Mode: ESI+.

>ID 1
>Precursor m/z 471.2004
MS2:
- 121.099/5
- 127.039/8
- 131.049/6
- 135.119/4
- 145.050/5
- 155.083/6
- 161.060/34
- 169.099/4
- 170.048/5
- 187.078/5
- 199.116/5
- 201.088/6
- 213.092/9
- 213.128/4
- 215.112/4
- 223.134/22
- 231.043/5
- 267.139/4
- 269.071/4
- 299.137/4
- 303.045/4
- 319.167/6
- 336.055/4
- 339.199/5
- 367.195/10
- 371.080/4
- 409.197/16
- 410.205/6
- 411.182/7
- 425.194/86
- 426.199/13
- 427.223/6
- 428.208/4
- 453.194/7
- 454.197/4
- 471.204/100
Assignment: Likely Limonin, CC1(C)OC2CC(=O)OCC23C1CC(=O)C1(C)C3CCC2(C)C(c3ccoc3)OC(=O)C3OC321 (C26H30O8, [M+H]+). (p = 0.77). Retention time: 153 s.
Structure candidates for C26H30O8 [M+H]+, most likely first: Limonin, CC1(C)OC2CC(=O)OCC23C1CC(=O)C1(C)C3CCC2(C)C(c3ccoc3)OC(=O)C3OC321 (0.77); CC1(C)OC2CC(=O)OCC23C1CC(=O)C1(C)C3CCC2(C)C(c3ccco3)OC(=O)C3OC321 (0.05); CC1(C)OC2CC(=O)OCC23C1C(=O)CC1(C)C3CCC2(C)C(c3ccoc3)OC(=O)C3OC321 (0.04); none of these (0.14)
Fragment ions: 471.204 C26H31O8+ precursor; 453.194 C26H29O7+ loss of H2O; 425.194 C25H29O6+ loss of CH2O2; 411.182 C24H27O6+ loss of C2H4O2; 409.197 C25H29O5+ loss of CH2O3; 319.167 C22H23O2+ loss of C4H8O6; 267.139 C18H19O2+; 223.134 C13H19O3+; 213.128 C15H17O+; 213.092 C14H13O2+; 161.060 C10H9O2+; 145.050 C6H9O4+; 131.049 C9H7O+; 127.039 C6H7O3+

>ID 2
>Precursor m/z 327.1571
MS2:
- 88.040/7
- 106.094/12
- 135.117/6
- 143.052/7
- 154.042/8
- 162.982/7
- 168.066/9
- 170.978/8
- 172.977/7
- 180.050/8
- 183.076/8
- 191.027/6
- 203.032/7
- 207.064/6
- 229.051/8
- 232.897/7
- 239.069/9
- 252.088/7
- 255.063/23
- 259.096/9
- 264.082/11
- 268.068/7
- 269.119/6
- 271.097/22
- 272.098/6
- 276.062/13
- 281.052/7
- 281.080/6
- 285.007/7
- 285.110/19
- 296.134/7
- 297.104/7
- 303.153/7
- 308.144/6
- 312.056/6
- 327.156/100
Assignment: Composition C20H23O4+; not identified further. This scan alone may not settle the call. Retention time: 151 s.

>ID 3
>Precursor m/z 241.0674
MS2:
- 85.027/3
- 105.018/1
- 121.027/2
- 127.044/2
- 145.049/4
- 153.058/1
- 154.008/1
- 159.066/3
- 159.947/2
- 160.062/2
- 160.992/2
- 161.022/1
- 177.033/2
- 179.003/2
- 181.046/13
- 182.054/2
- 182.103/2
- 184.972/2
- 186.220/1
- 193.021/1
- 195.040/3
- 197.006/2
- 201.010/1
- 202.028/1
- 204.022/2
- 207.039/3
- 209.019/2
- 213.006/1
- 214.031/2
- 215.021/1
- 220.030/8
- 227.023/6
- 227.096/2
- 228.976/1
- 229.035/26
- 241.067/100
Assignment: Composition C9H14NaO6+; not identified further. Retention time: 146 s.

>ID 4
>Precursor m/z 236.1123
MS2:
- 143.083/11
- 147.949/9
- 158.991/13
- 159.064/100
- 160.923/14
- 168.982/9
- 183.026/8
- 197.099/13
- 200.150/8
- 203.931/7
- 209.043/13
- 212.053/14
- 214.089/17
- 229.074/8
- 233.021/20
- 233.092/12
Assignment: Composition C9H18NO6+; not identified further. This scan alone may not settle the call. Retention time: 146 s.

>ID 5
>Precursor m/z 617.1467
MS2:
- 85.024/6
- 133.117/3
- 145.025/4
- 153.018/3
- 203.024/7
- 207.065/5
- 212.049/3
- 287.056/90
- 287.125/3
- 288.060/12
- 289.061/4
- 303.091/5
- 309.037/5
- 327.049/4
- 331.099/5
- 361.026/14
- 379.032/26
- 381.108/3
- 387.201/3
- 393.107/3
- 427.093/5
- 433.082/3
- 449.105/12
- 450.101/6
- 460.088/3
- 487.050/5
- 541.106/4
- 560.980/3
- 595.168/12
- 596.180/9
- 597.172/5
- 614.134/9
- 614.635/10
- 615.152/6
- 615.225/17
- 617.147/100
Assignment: C27H30NaO15+; most likely C27H30O15 as [M+Na]+. No structure assigned. Class: Flavonoids. (p = 0.80). Retention time: 143 s.
Structure candidates for C27H30O15 [M+Na]+, most likely first: CC1OC(Oc2cc(O)c3c(=O)cc(-c4ccc(O)c(O)c4)oc3c2)C(O)C(O)C1OC1OC(CO)C(O)C(O)C1O (0.14); Luteolin 7-rutinoside, CC1OC(OCC2OC(Oc3cc(O)c4c(=O)cc(-c5ccc(O)c(O)c5)oc4c3)C(O)C(O)C2O)C(O)C(O)C1O (0.10); CC1OC(C2(O)C(Oc3cc(O)c4c(=O)cc(-c5ccc(O)c(O)c5)oc4c3)OC(CO)C(O)C2O)C(O)C(O)C1O (0.06); CC1OC(OC2C(Oc3cc(O)c4c(=O)cc(-c5cc(O)cc(O)c5)oc4c3)OC(CO)C(O)C2O)C(O)C(O)C1O (0.05); none of these (0.65)
Fragment ions: 617.147 C27H30NaO15+ precursor; 487.050 C20H16NaO13+ loss of C7H14O2; 379.032 C16H11O11+; 361.026 C9H13O15+; 303.091 C9H19O11+; 287.056 C15H11O6+; 207.065 C11H11O4+; 145.025 C7H6NaO2+; 85.024 C2H6NaO2+

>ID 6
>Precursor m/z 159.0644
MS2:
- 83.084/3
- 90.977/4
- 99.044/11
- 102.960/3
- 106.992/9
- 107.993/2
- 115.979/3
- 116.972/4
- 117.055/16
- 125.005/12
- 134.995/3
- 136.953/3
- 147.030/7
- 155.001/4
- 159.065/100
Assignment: Composition C7H11O4+; not identified further. This scan alone may not settle the call. Retention time: 146 s.

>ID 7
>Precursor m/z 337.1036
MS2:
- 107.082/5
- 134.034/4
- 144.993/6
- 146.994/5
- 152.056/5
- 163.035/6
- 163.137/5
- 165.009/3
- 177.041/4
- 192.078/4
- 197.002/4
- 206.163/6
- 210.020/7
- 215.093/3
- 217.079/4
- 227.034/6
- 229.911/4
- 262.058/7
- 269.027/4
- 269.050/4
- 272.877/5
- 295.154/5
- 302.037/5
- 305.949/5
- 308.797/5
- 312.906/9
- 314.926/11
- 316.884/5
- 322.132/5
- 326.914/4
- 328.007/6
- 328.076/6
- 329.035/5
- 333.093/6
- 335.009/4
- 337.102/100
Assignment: Tentative composition C18H18NaO5+. Another ion of the same compound would help confirm this. Retention time: 150 s.

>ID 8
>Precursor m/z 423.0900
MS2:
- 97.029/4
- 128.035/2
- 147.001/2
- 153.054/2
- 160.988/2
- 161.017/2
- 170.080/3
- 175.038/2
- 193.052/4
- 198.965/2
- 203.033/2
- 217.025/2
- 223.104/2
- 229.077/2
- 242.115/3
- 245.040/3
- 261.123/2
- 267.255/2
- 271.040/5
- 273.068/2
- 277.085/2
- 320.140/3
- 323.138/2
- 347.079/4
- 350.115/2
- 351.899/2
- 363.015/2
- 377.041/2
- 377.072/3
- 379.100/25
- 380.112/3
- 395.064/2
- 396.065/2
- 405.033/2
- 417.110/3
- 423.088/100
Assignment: Tentative composition C17H20NaO11+. This scan alone may not settle the call. (p = 0.84). Retention time: 147 s.
Fragment ions: 423.088 C17H20NaO11+ precursor; 379.100 C16H20NaO9+ loss of CO2; 347.079 C17H15O8+ loss of H5NaO3; 271.040 C9H12NaO8+ loss of C8H8O3; 245.040 C11H10NaO5+ loss of C6H10O6; 175.038 C10H7O3+; 153.054 C8H9O3+; 97.029 C5H5O2+

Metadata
Sample origin: Citrus sinensis
Instrument: maXis 4G
Preparation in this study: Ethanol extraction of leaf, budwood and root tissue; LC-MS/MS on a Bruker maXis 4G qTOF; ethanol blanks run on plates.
Run details: strain: Hamlin scion; material: Leaf; extract: ethanol
Title: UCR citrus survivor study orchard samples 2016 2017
